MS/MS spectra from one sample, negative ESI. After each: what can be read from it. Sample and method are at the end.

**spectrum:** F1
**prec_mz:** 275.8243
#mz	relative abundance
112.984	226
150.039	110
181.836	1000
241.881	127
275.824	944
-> Reads as inorganic or metal-containing ion. A better scan would help confirm this. Confidence 0.78. RT = 33.1 min CE 21.5.

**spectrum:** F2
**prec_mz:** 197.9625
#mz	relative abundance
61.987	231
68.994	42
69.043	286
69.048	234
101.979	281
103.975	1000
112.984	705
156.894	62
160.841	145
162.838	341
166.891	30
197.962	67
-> Reads as inorganic or metal-containing ion. Confidence 0.80. RT = 33.1 min CE 21.5.

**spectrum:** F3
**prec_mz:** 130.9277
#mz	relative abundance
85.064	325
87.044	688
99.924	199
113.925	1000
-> Reads as inorganic or metal-containing ion. A better scan would help confirm this. Confidence 0.78. The spectrum may be mixed. RT = 33.1 min CE 21.5.

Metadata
Organism or sample type: Solanum lycopersicum
Mass spectrometer: Thermo Q Exactive Plus Orbitrap
Study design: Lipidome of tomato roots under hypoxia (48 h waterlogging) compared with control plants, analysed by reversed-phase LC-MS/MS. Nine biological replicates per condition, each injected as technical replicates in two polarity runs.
Method: C30 reversed phase, negative mode
Material: roots
Treatment: control (no waterlogging)
Strain: Moneymaker
Extract: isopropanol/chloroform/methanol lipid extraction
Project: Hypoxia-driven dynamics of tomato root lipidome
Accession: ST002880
